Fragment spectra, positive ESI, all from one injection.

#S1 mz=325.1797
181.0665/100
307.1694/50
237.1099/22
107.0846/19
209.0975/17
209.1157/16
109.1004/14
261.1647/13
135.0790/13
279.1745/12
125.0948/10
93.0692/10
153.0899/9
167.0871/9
Likely formula C18H28O3S ([M+H]+, ion C18H29O3S+). (p = 0.77). Retention time: 324 s.
Fragment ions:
  307.1694 C18H27O2S+ loss of H2O
  279.1745 C17H27OS+ loss of CH2O2
  261.1647 C17H25S+ loss of CH2O2 + H2O
  209.1157 C12H17O3+ loss of C6H12S
  209.0975 C12H17OS+ loss of C6H12O2
  181.0665 C10H13OS+ loss of C8H16O2
  167.0871 C10H15S+ loss of C8H14O3
  153.0899 C9H13O2+ loss of C9H16OS
  135.0790 C9H11O+ loss of C9H18O2S
  125.0948 C8H13O+
  109.1004 C8H13+
  107.0846 C8H11+
  93.0692 C7H9+

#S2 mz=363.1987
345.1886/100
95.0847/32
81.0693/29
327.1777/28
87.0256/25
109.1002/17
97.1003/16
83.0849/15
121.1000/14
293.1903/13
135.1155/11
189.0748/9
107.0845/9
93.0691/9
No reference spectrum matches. Formula candidates: C17H31O8+ (score 0.64, explains 71%); C18H27N4O4+ (score 0.22, explains 75%); C18H35O3S2+ (score 0.13, explains 100%). Top candidate: [M+H]+ of C17H30O8. Under C17H31O8+: peaks explained: 345.1886 C17H29O7+, 327.1777 C17H27O6+, 189.0748 C8H13O5+, 135.1155 C10H15+, 121.1000 C9H13+, 109.1002 C8H13+, 107.0845 C8H11+, 97.1003 C7H13+, 95.0847 C7H11+, 93.0691 C7H9+, 83.0849 C6H11+, 81.0693 C6H9+. Mass differences fit H2O to 345.1886, 2 H2O to 327.1777. Retention time: 324 s.

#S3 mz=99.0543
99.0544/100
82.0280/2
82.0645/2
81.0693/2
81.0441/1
Likely formula C4H6N2O ([M+H]+, ion C4H7N2O+). Retention time: 325 s.

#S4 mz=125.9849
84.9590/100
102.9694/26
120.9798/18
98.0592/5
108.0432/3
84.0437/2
Reads as calcium adduct ion (CaC3H4NO2+). (p = 0.65). Retention time: 325 s.

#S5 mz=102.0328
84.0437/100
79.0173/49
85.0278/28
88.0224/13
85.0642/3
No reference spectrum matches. No formula scored well. Retention time: 326 s.

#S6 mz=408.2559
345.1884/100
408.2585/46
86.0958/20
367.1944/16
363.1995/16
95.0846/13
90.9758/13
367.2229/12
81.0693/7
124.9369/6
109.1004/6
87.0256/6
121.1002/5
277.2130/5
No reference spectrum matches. Formula candidates: C19H38NO8+ (score 0.31, explains 59%). Mass differences fit C2H7N to 363.1995. Low-mass fragments fit 121.1002 C9H13+, 109.1004 C8H13+, 95.0846 C7H11+, 86.0958 C5H12N+, 81.0693 C6H9+. Often a marker: 86.0958 (leucine or isoleucine immonium); isomers are possible. Retention time: 326 s.

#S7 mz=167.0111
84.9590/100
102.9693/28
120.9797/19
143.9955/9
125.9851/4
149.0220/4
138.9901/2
Likely inorganic or metal-containing ion. (p = 0.80). Retention time: 327 s.

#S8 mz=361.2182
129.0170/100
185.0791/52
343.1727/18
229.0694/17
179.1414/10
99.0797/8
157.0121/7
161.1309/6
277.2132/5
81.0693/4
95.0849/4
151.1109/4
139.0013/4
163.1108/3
[M+H]+ of C18H32O7, probably Tributyl citrate, CCCCOC(=O)CC(O)(CC(=O)OCCCC)C(=O)OCCCC. Likely class: Carboxylic acids and derivatives. (p = 0.76). Retention time: 330 s.
Ranked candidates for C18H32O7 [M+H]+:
  Tributyl citrate, CCCCOC(=O)CC(O)(CC(=O)OCCCC)C(=O)OCCCC (0.76)
  tris(2-methylpropyl) 2-hydroxypropane-1,2,3-tricarboxylate, CC(C)COC(=O)CC(O)(CC(=O)OCC(C)C)C(=O)OCC(C)C (0.05)
  something else (0.19)
Fragment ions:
  185.0791 C9H13O4+ loss of C9H20O3
  179.1414 C12H19O+ loss of C6H14O6
  161.1309 C12H17+
  157.0121 C6H5O5+
  129.0170 C5H5O4+
  99.0797 C6H11O+
  81.0693 C6H9+

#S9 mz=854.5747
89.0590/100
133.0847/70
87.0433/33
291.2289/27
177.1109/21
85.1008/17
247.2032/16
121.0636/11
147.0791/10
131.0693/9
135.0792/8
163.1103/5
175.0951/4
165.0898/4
[M+NH4]+ of C43H80O15; a weak lead is CCCCCCCCCc1ccc(OCCOCCOCCOCCOCCOCCOCCOCCOCCOCCOCCOCCOCCOCCO)cc1 or something close to it. (p = 0.52). Retention time: 330 s.
Ranked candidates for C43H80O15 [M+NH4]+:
  CCCCCCCCCc1ccc(OCCOCCOCCOCCOCCOCCOCCOCCOCCOCCOCCOCCOCCOCCO)cc1 (0.33)
  CCC(C)CCC(CC)c1ccc(OCCOCCOCCOCCOCCOCCOCCOCCOCCOCCOCCOCCOCCOCCO)cc1 (0.06)
  CCCCCCC(C)(C)c1ccc(OCCOCCOCCOCCOCCOCCOCCOCCOCCOCCOCCOCCOCCOCCO)cc1 (0.04)
  something else (0.57)
Fragment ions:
  291.2289 C19H31O2+
  247.2032 C17H27O+
  177.1109 C8H17O4+
  163.1103 C11H15O+
  147.0791 C10H11O+
  135.0792 C9H11O+
  133.0847 C6H13O3+
  131.0693 C6H11O3+
  121.0636 C8H9O+
  89.0590 C4H9O2+
  87.0433 C4H7O2+
  85.1008 C6H13+

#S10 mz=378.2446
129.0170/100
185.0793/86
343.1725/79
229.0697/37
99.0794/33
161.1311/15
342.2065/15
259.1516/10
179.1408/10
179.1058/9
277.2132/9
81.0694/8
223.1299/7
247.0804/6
Tentatively Tributyl citrate, CCCCOC(=O)CC(O)(CC(=O)OCCCC)C(=O)OCCCC (C18H32O7, [M+NH4]+). Likely class: Carboxylic acids and derivatives. (p = 0.58). Retention time: 331 s.
Ranked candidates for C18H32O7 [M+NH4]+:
  Tributyl citrate, CCCCOC(=O)CC(O)(CC(=O)OCCCC)C(=O)OCCCC (0.58)
  tris(2-methylpropyl) 2-hydroxypropane-1,2,3-tricarboxylate, CC(C)COC(=O)CC(O)(CC(=O)OCC(C)C)C(=O)OCC(C)C (0.11)
  something else (0.31)
Fragment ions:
  259.1516 C13H23O5+ loss of C5H13NO2
  185.0793 C9H13O4+ loss of C9H23NO3
  179.1408 C12H19O+ loss of C6H17NO6
  179.1058 C11H15O2+ loss of C7H21NO5
  161.1311 C12H17+
  129.0170 C5H5O4+
  99.0794 C6H11O+
  81.0694 C6H9+

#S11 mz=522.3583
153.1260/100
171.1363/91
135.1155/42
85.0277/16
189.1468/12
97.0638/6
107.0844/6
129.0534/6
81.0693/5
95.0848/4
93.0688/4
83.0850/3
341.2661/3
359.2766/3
[M+NH4]+ of C26H48O9; probably Rha-C10-C10, CCCCCCCC(CC(=O)O)OC(=O)CC(CCCCCCC)OC1OC(C)C(O)C(O)C1O or a near isomer. Likely class: Fatty Acyls. (p = 0.76). Retention time: 331 s.
Ranked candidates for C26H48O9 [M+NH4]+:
  Rha-C10-C10, CCCCCCCC(CC(=O)O)OC(=O)CC(CCCCCCC)OC1OC(C)C(O)C(O)C1O (0.76)
  something else (0.24)
Fragment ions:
  189.1468 C10H21O3+
  171.1363 C10H19O2+
  153.1260 C10H17O+
  135.1155 C10H15+
  129.0534 C6H9O3+
  107.0844 C8H11+
  97.0638 C6H9O+
  85.0277 C4H5O2+
  81.0693 C6H9+

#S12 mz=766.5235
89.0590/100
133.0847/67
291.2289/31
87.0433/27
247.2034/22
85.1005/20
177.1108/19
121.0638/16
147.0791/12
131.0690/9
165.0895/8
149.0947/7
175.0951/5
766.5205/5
[M+NH4]+ of C39H72O13; a weak lead is CCCCCCCCCc1ccc(OCCOCCOCCOCCOCCOCCOCCOCCOCCOCCOCCOCCO)cc1 or something close to it. (p = 0.52). Retention time: 332 s.
Ranked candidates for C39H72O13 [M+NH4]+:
  CCCCCCCCCc1ccc(OCCOCCOCCOCCOCCOCCOCCOCCOCCOCCOCCOCCO)cc1 (0.33)
  CCCCCCC(C)(C)c1ccc(OCCOCCOCCOCCOCCOCCOCCOCCOCCOCCOCCOCCO)cc1 (0.04)
  something else (0.63)
Fragment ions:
  766.5205 precursor
  291.2289 C19H31O2+
  247.2034 C17H27O+
  177.1108 C8H17O4+
  175.0951 C8H15O4+
  165.0895 C10H13O2+
  149.0947 C10H13O+
  147.0791 C10H11O+
  133.0847 C6H13O3+
  131.0690 C6H11O3+
  121.0638 C8H9O+
  89.0590 C4H9O2+
  87.0433 C4H7O2+
  85.1005 C6H13+

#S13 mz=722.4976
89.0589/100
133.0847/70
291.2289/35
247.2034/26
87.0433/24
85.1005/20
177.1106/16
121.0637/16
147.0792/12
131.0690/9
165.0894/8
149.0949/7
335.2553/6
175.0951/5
[M+NH4]+ of C37H68O12; a weak lead is CCCCCCCCCc1ccc(OCCOCCOCCOCCOCCOCCOCCOCCOCCOCCOCCO)cc1 or something close to it. Likely class: Phenol ethers. (p = 0.52). Retention time: 332 s.
Ranked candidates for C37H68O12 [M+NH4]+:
  CCCCCCCCCc1ccc(OCCOCCOCCOCCOCCOCCOCCOCCOCCOCCOCCO)cc1 (0.37)
  CCCCCCC(C)(C)c1ccc(OCCOCCOCCOCCOCCOCCOCCOCCOCCOCCOCCO)cc1 (0.11)
  CCC(C)CCC(CC)c1ccc(OCCOCCOCCOCCOCCOCCOCCOCCOCCOCCOCCO)cc1 (0.06)
  something else (0.46)
Fragment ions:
  335.2553 C21H35O3+
  291.2289 C19H31O2+
  247.2034 C17H27O+
  177.1106 C8H17O4+
  175.0951 C8H15O4+
  165.0894 C10H13O2+
  149.0949 C10H13O+
  147.0792 C10H11O+
  133.0847 C6H13O3+
  131.0690 C6H11O3+
  121.0637 C8H9O+
  89.0589 C4H9O2+
  87.0433 C4H7O2+
  85.1005 C6H13+

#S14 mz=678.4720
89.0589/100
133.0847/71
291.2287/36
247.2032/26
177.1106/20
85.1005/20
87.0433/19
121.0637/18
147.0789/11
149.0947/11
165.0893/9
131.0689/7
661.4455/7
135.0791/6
[M+NH4]+ of C35H64O11; a weak lead is CCCCCCCCCc1ccc(OCCOCCOCCOCCOCCOCCOCCOCCOCCOCCO)cc1 or something close to it. Likely class: Phenol ethers. (p = 0.52). Retention time: 334 s.
Ranked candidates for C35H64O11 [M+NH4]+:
  CCCCCCCCCc1ccc(OCCOCCOCCOCCOCCOCCOCCOCCOCCOCCO)cc1 (0.18)
  CCCCCCC(C)(C)c1ccc(OCCOCCOCCOCCOCCOCCOCCOCCOCCOCCO)cc1 (0.14)
  CC(C)CC(C)CC(C)c1ccc(OCCOCCOCCOCCOCCOCCOCCOCCOCCOCCO)cc1 (0.06)
  something else (0.62)
Fragment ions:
  661.4455 C35H65O11+ loss of NH3
  291.2287 C19H31O2+
  247.2032 C17H27O+
  177.1106 C8H17O4+
  165.0893 C10H13O2+
  149.0947 C10H13O+
  147.0789 C10H11O+
  135.0791 C9H11O+
  133.0847 C6H13O3+
  131.0689 C6H11O3+
  121.0637 C8H9O+
  89.0589 C4H9O2+
  87.0433 C4H7O2+
  85.1005 C6H13+

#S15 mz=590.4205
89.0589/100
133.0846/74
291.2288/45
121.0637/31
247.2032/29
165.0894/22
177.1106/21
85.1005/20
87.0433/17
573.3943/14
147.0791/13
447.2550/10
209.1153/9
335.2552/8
[M+NH4]+ of C31H56O9; a weak lead is CCCCCCCCCc1ccc(OCCOCCOCCOCCOCCOCCOCCOCCO)cc1 or something close to it. Likely class: Phenol ethers. (p = 0.52). Retention time: 335 s.
Ranked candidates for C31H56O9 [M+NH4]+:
  CCCCCCCCCc1ccc(OCCOCCOCCOCCOCCOCCOCCOCCO)cc1 (0.30)
  CCCCCCC(C)(C)c1ccc(OCCOCCOCCOCCOCCOCCOCCOCCO)cc1 (0.20)
  something else (0.50)
Fragment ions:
  573.3943 C31H57O9+ loss of NH3
  447.2550 C22H39O9+ loss of C9H21N
  291.2288 C19H31O2+
  247.2032 C17H27O+
  209.1153 C12H17O3+
  165.0894 C10H13O2+
  147.0791 C10H11O+
  121.0637 C8H9O+
  87.0433 C4H7O2+
  85.1005 C6H13+

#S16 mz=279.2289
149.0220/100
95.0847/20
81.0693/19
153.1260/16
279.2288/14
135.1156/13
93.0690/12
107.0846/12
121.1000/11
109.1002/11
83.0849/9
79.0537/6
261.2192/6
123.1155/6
Ion formula C18H31O2+; adduct and structure open. Likely class: Fatty Acyls. (p = 1.00). Retention time: 335 s.
Fragment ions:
  279.2288 precursor
  261.2192 C18H29O+ loss of H2O
  153.1260 C10H17O+ loss of C8H14O
  135.1156 C10H15+ loss of C8H16O2
  123.1155 C9H15+ loss of C9H16O2
  121.1000 C9H13+ loss of C9H18O2
  109.1002 C8H13+ loss of C10H18O2
  107.0846 C8H11+ loss of C10H20O2
  95.0847 C7H11+ loss of C11H20O2
  93.0690 C7H9+ loss of C11H22O2
  83.0849 C6H11+ loss of C12H20O2
  81.0693 C6H9+ loss of C12H22O2
  79.0537 C6H7+

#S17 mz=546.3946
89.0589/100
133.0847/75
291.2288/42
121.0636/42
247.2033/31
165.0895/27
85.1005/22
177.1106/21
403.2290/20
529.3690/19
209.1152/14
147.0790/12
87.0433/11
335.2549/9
[M+NH4]+ of C29H52O8; a weak lead is CCCCCCCCCc1ccc(OCCOCCOCCOCCOCCOCCOCCO)cc1 or something close to it. Likely class: Benzene and substituted derivatives. (p = 0.52). Retention time: 336 s.
Ranked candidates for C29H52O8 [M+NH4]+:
  CCCCCCCCCc1ccc(OCCOCCOCCOCCOCCOCCOCCO)cc1 (0.22)
  CCCCCCC(C)(C)c1ccc(OCCOCCOCCOCCOCCOCCOCCO)cc1 (0.18)
  something else (0.60)
Fragment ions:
  529.3690 C29H53O8+ loss of NH3
  403.2290 C20H35O8+ loss of C9H21N
  291.2288 C19H31O2+
  247.2033 C17H27O+
  209.1152 C12H17O3+
  165.0895 C10H13O2+
  147.0790 C10H11O+
  121.0636 C8H9O+
  87.0433 C4H7O2+
  85.1005 C6H13+

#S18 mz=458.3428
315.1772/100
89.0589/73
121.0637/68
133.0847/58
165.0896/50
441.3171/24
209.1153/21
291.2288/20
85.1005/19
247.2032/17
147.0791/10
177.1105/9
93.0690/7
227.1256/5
[M+NH4]+ of C25H44O6; a weak lead is CCCCCCCCCc1ccc(OCCOCCOCCOCCOCCO)cc1 or something close to it. Likely class: Benzene and substituted derivatives. (p = 0.51). Retention time: 337 s.
Ranked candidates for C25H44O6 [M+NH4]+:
  CCCCCCC(C)(C)c1ccc(OCCOCCOCCOCCOCCO)cc1 (0.28)
  CCCCCCCCCc1ccc(OCCOCCOCCOCCOCCO)cc1 (0.14)
  something else (0.58)
Fragment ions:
  441.3171 C25H45O6+ loss of NH3
  315.1772 C16H27O6+ loss of C9H21N
  247.2032 C17H27O+
  227.1256 C12H19O4+
  209.1153 C12H17O3+
  165.0896 C10H13O2+
  147.0791 C10H11O+
  121.0637 C8H9O+
  93.0690 C7H9+
  85.1005 C6H13+

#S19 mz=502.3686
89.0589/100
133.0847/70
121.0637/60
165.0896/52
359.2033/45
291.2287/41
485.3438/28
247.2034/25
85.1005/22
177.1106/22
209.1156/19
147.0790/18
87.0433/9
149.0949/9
[M+NH4]+ of C27H48O7; a weak lead is CCCCCCCCCc1ccc(OCCOCCOCCOCCOCCOCCO)cc1 or something close to it. Likely class: Benzene and substituted derivatives. (p = 0.51). Retention time: 338 s.
Ranked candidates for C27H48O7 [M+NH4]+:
  CCCCCCC(C)(C)c1ccc(OCCOCCOCCOCCOCCOCCO)cc1 (0.21)
  CCCCCCCCCc1ccc(OCCOCCOCCOCCOCCOCCO)cc1 (0.14)
  something else (0.65)
Fragment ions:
  485.3438 C27H49O7+ loss of NH3
  359.2033 C18H31O7+ loss of C9H21N
  247.2034 C17H27O+
  209.1156 C12H17O3+
  165.0896 C10H13O2+
  149.0949 C10H13O+
  147.0790 C10H11O+
  121.0637 C8H9O+
  87.0433 C4H7O2+
  85.1005 C6H13+

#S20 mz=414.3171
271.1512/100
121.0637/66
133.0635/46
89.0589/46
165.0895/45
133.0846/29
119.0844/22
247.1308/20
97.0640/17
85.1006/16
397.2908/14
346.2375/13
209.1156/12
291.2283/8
Likely formula C23H40O5 ([M+NH4]+, ion C23H44NO5+). (p = 0.97). Retention time: 339 s.
Ranked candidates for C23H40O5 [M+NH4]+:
  CCCCCCC(C)(C)c1ccc(OCCOCCOCCOCCO)cc1 (0.30)
  something else (0.70)
Fragment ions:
  397.2908 C23H41O5+ loss of NH3
  271.1512 C14H23O5+ loss of C9H21N
  209.1156 C12H17O3+
  165.0895 C10H13O2+
  133.0635 C9H9O+
  121.0637 C8H9O+
  119.0844 C9H11+
  97.0640 C6H9O+
  85.1006 C6H13+

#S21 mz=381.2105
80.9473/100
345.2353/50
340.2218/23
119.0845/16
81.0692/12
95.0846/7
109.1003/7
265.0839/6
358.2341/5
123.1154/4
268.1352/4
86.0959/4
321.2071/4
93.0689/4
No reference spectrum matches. No formula scored well. Mass differences fit HCl to 345.2353. Low-mass fragments fit 119.0845 C9H11+, 109.1003 C8H13+, 95.0846 C7H11+, 81.0692 C6H9+. Retention time: 340 s.

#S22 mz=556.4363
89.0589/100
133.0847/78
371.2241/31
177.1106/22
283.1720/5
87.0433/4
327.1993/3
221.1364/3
[M+NH4]+ of C28H58O9; probably Octaethylene glycol monododecyl ether, CCCCCCCCCCCCOCCOCCOCCOCCOCCOCCOCCOCCO or a near isomer. Likely class: Organooxygen compounds. (p = 0.75). Retention time: 340 s.
Ranked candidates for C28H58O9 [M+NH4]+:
  Octaethylene glycol monododecyl ether, CCCCCCCCCCCCOCCOCCOCCOCCOCCOCCOCCOCCO (0.75)
  something else (0.25)
Fragment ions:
  371.2241 C16H35O9+ loss of C12H27N
  283.1720 C12H27O7+
  177.1106 C8H17O4+
  133.0847 C6H13O3+
  89.0589 C4H9O2+

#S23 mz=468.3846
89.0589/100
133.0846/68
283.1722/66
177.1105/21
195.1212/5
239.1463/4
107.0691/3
Likely formula C24H50O7 ([M+NH4]+, ion C24H54NO7+). Likely class: Organooxygen compounds. (p = 0.84). Retention time: 342 s.
Ranked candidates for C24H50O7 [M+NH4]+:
  Hexaethylene glycol monododecyl ether, CCCCCCCCCCCCOCCOCCOCCOCCOCCOCCO (0.38)
  CCCCCCCCCCC(C)OCCOCCOCCOCCOCCOCCO (in silico) (0.05)
  something else (0.57)
Fragment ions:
  283.1722 C12H27O7+ loss of C12H27N
  195.1212 C8H19O5+

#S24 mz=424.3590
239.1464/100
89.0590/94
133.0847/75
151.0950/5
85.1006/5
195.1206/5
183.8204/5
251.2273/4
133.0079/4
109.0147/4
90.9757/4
[M+NH4]+ of C22H46O6; probably Laureth-5, CCCCCCCCCCCCOCCOCCOCCOCCOCCO or a near isomer. Likely class: Organooxygen compounds. (p = 0.77). Retention time: 344 s.
Ranked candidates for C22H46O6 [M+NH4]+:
  Laureth-5, CCCCCCCCCCCCOCCOCCOCCOCCOCCO (0.48)
  CCCCCCCCCCC(C)OCCOCCOCCOCCOCCO (0.17)
  CCCCCCCCCC(CC)OCCOCCOCCOCCOCCO (0.09)
  CCCCCCCC(CCCC)OCCOCCOCCOCCOCCO (0.04)
  something else (0.22)
Fragment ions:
  239.1464 C10H23O6+ loss of C12H27N
  195.1206 C8H19O5+
  151.0950 C6H15O4+
  85.1006 C6H13+

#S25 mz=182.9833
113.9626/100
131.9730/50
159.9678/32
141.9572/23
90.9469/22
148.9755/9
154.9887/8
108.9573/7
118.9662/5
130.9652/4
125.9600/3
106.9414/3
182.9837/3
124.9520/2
Likely inorganic or metal-containing ion. (p = 0.80). Retention time: 344 s.

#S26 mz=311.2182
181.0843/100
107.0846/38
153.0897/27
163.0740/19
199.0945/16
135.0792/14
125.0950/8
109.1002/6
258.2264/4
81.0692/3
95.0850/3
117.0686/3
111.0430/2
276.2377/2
Likely formula C18H30O4 ([M+H]+, ion C18H31O4+). (p = 0.86). Retention time: 345 s.
Ranked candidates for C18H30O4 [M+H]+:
  CC(C)COC(=O)C1=C(C(=O)OCC(C)C)C(C)CCC1C (0.09)
  CC(C(=O)OCC(C)C)=C(C(=O)OCC(C)C)C1CCCC1 (0.07)
  dibutyl 3,6-dimethylcyclohexene-1,2-dicarboxylate, CCCCOC(=O)C1=C(C(=O)OCCCC)C(C)CCC1C (0.06)
  CC1=CCC(C(=O)OCC(C)C)C(C(=O)OCC(C)C)C1C (0.05)
  CC1=CC(C)C(C(=O)OCC(C)C)C(C(=O)OCC(C)C)C1 (0.04)
  something else (0.69)
Fragment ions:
  199.0945 C10H15O4+ loss of C8H16
  181.0843 C10H13O3+ loss of C8H18O
  163.0740 C10H11O2+ loss of C8H20O2
  153.0897 C9H13O2+ loss of C9H18O2
  135.0792 C9H11O+ loss of C9H20O3
  125.0950 C8H13O+ loss of C10H18O3
  109.1002 C8H13+
  107.0846 C8H11+

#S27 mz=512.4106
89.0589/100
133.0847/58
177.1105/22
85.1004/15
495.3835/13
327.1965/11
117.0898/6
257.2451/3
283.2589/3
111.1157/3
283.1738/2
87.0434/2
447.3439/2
[M+NH4]+ of C26H54O8; probably Dodecylheptaglycol, CCCCCCCCCCCCOCCOCCOCCOCCOCCOCCOCCO or a near isomer. Likely class: Organooxygen compounds. (p = 0.70). Retention time: 347 s.
Ranked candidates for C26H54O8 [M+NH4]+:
  Dodecylheptaglycol, CCCCCCCCCCCCOCCOCCOCCOCCOCCOCCOCCO (0.70)
  something else (0.30)
Fragment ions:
  495.3835 C26H55O8+ loss of NH3
  177.1105 C8H17O4+
  133.0847 C6H13O3+
  117.0898 C6H13O2+
  89.0589 C4H9O2+
  85.1004 C6H13+

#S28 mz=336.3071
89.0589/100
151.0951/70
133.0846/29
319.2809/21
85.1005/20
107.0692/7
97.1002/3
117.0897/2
[M+NH4]+ of C18H38O4; probably Triethylene Glycol Monododecyl Ether, CCCCCCCCCCCCOCCOCCOCCO or a near isomer. (p = 0.72). Retention time: 349 s.
Ranked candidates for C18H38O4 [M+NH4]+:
  Triethylene Glycol Monododecyl Ether, CCCCCCCCCCCCOCCOCCOCCO (0.72)
  2-[2-[2-(10-methylundecoxy)ethoxy]ethoxy]ethanol, CC(C)CCCCCCCCCOCCOCCOCCO (0.06)
  2-[2-[2-(3-methylundecoxy)ethoxy]ethoxy]ethanol, CCCCCCCCC(C)CCOCCOCCOCCO (0.05)
  2-[2-[2-(9-methylundecoxy)ethoxy]ethoxy]ethanol, CCC(C)CCCCCCCCOCCOCCOCCO (0.04)
  2-[2-[2-(5-methylundecoxy)ethoxy]ethoxy]ethanol, CCCCCCC(C)CCCCOCCOCCOCCO (0.03)
  something else (0.10)
Fragment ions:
  319.2809 C18H39O4+ loss of NH3
  151.0951 C6H15O4+ loss of C12H27N
  107.0692 C4H11O3+
  85.1005 C6H13+

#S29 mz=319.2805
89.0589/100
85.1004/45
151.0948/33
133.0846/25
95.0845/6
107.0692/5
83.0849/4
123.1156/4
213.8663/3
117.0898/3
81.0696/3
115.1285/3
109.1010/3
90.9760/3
[M+H]+ of C18H38O4; probably Triethylene Glycol Monododecyl Ether, CCCCCCCCCCCCOCCOCCOCCO or a near isomer. Likely class: Organooxygen compounds. (p = 0.80). Retention time: 350 s.
Ranked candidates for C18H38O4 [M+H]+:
  Triethylene Glycol Monododecyl Ether, CCCCCCCCCCCCOCCOCCOCCO (0.80)
  something else (0.20)
Fragment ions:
  151.0948 C6H15O4+ loss of C12H24
  107.0692 C4H11O3+
  95.0845 C7H11+
  85.1004 C6H13+

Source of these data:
Source: Homo sapiens
Acquired on: Q Exactive
Preparation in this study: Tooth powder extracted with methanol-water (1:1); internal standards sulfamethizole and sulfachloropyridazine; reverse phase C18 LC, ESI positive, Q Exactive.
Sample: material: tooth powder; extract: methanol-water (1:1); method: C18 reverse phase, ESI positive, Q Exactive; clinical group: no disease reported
Data set: phase2 1000 teeth
Keywords: Teeth, Stains
